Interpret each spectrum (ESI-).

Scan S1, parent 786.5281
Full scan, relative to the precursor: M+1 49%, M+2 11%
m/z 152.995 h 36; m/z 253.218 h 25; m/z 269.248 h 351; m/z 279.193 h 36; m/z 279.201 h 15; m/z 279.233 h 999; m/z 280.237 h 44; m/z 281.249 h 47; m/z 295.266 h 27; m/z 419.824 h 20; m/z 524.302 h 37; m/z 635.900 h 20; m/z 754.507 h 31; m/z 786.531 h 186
A weak lead: PS 36:2, C42H78NO10P, [M-H]-. Confidence 0.58. Retention time: 10.8 min. Collision energy 30.
Annotated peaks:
- 269.248 C17H33O2-
- 279.233 C18H31O2-
- 281.249 C18H33O2-
- 786.531 C42H77NO10P- precursor

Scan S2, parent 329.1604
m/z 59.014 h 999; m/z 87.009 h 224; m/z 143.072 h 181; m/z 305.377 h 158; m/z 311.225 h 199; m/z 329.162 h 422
Ion formula C16H25O7-; adduct and structure open. A better scan would help confirm this. Confidence 0.96. The spectrum may be mixed. Retention time: 10.8 min. Collision energy 30.
Annotated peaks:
- 59.014 C2H3O2-
- 87.009 C3H3O3-
- 143.072 C7H11O3-
- 329.162 C16H25O7- precursor

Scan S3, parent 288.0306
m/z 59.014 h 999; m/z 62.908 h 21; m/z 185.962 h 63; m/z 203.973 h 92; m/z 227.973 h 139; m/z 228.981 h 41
Candidate ion formulas, none certain: C11H12Cl2N3O2- 0.52. If right, neutral C11H13Cl2N3O2, [M-H]-. If C11H12Cl2N3O2-: fragment formulas: 227.973 C8H4Cl2N3O-, 203.973 C6H4Cl2N3O-, 59.014 C2H3O2-. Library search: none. The spectrum may be mixed. Retention time: 10.8 min. Collision energy 30.

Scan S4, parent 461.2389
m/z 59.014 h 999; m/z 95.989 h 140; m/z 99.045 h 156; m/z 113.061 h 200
Best ion formula, uncertain: C22H37O10-. A better scan would help confirm this. Confidence 0.88. The spectrum may be mixed. Retention time: 10.8 min. Collision energy 30.
Annotated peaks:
- 59.014 C2H3O2-
- 99.045 C5H7O2-
- 113.061 C6H9O2-

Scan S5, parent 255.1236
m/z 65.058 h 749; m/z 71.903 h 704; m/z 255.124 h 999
Best ion formula, uncertain: C13H19O5-. A better scan would help confirm this. The spectrum may be mixed. Retention time: 10.8 min. Collision energy 30.

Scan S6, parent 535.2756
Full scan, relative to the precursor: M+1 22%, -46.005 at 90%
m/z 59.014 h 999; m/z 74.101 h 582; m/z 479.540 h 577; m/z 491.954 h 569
Best ion formula, uncertain: C25H43O12-. This ion alone may not settle the call. Some main peaks are unassigned, so the spectrum may be mixed. Retention time: 10.8 min. Collision energy 30.

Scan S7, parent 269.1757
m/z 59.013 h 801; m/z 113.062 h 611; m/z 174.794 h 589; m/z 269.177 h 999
Best ion formula, uncertain: C15H25O4-. A better scan would help confirm this. Confidence 0.83. The spectrum may be mixed. Retention time: 10.8 min. Collision energy 30.
Annotated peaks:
- 59.013 C2H3O2-
- 113.062 C6H9O2-
- 269.177 C15H25O4- precursor

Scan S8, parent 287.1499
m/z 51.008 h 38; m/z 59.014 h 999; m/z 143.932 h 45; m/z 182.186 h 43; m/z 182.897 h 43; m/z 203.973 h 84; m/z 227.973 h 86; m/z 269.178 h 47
Best ion formula, uncertain: C14H23O6-. Confidence 0.57. The spectrum may be mixed. Retention time: 10.8 min. Collision energy 30.
Annotated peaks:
- 59.014 C2H3O2-

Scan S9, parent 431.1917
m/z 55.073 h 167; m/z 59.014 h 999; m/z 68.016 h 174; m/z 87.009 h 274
Best ion formula, uncertain: C20H31O10-. A better scan would help confirm this. Confidence 0.89. The spectrum may be mixed. Retention time: 10.8 min. Collision energy 30.
Annotated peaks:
- 59.014 C2H3O2-
- 87.009 C3H3O3-

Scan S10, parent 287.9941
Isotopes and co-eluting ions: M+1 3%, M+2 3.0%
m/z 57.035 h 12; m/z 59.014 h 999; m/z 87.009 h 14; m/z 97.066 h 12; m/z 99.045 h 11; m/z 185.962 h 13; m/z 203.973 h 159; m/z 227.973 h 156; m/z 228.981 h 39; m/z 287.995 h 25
Losses from the precursor: C2H4O2 to 227.973. Candidate ion formulas, none certain: C8H8N3O5P2- 0.67; C6H11NO8PS- 0.18. If right, neutral C8H9N3O5P2, [M-H]-. If C8H8N3O5P2-: fragment formulas: 227.973 C6H4N3O3P2-, 203.973 C4H4N3O3P2-, 59.014 C2H3O2-. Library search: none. Retention time: 10.8 min. Collision energy 30.

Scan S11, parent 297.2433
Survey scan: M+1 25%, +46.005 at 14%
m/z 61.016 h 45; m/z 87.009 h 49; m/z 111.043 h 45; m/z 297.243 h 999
Best ion formula, uncertain: C18H33O3-. A better scan would help confirm this. Retention time: 10.8 min. Collision energy 30.

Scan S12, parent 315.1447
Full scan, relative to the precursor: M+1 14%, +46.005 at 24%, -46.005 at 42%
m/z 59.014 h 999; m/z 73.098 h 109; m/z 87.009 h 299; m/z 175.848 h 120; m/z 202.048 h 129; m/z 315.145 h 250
Best ion formula, uncertain: C15H23O7-. Confidence 0.64. Retention time: 10.8 min. Collision energy 30.
Annotated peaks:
- 59.014 C2H3O2-
- 87.009 C3H3O3-
- 202.048 C8H10O6-•
- 315.145 C15H23O7- precursor

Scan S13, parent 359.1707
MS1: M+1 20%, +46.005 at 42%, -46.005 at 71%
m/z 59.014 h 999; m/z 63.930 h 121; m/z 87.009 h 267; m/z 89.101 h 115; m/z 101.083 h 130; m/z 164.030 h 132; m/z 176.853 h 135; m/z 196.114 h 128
Best ion formula, uncertain: C17H27O8-. Confidence 0.64. Retention time: 10.8 min. Collision energy 30.
Annotated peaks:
- 59.014 C2H3O2-
- 87.009 C3H3O3-

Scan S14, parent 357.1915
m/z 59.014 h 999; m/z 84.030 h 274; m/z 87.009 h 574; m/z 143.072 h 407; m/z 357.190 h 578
Best ion formula, uncertain: C18H29O7-. Confidence 0.53. The spectrum may be mixed. Retention time: 10.8 min. Collision energy 30.
Annotated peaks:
- 59.014 C2H3O2-
- 87.009 C3H3O3-
- 143.072 C7H11O3-
- 357.190 C18H29O7- precursor

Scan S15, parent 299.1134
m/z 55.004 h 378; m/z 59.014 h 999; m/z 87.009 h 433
Best ion formula, uncertain: C14H19O7-. Confidence 0.90. The spectrum may be mixed. Retention time: 10.8 min. Collision energy 30.
Annotated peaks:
- 59.014 C2H3O2-
- 87.009 C3H3O3-

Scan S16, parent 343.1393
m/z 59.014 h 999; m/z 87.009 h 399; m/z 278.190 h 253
Best ion formula, uncertain: C16H23O8-. Confidence 0.88. The spectrum may be mixed. Retention time: 10.8 min. Collision energy 30.
Annotated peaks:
- 59.014 C2H3O2-
- 87.009 C3H3O3-

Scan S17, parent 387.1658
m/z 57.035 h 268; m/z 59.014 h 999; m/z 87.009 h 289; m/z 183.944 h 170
Best ion formula, uncertain: C18H27O9-. Confidence 0.64. The spectrum may be mixed. Retention time: 10.8 min. Collision energy 30.
Annotated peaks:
- 57.035 C3H5O-
- 59.014 C2H3O2-
- 87.009 C3H3O3-

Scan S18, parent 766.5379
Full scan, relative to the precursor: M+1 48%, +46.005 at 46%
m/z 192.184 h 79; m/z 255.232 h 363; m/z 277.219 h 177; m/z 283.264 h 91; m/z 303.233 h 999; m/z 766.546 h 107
Likely the lipid PE 38:4 (C43H78NO8P, [M-H]-). Confidence 0.82. Retention time: 10.8 min. Collision energy 30.
Annotated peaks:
- 255.232 C16H31O2-
- 283.264 C18H35O2-
- 303.233 C20H31O2-
- 766.546 C43H77NO8P- precursor

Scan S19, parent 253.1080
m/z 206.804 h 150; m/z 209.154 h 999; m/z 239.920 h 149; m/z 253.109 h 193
Best ion formula, uncertain: C13H17O5-. This ion alone may not settle the call. The spectrum may be mixed. Retention time: 10.8 min. Collision energy 30.

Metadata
Organism: Caenorhabditis elegans
Mass spectrometer: Thermo Orbitrap ID-X Tribrid
Preparation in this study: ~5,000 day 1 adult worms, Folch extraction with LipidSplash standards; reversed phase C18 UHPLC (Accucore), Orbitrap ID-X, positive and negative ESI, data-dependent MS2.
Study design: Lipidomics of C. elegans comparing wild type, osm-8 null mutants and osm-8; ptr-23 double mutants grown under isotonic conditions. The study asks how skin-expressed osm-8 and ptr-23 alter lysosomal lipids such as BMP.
Medium: NGM plates with OP50, 51 mM NaCl
Time: day 1 adult
Method: negative mode lipidomics, C18
Material: whole worms (day 1 adults)
Genotype: wild type
Data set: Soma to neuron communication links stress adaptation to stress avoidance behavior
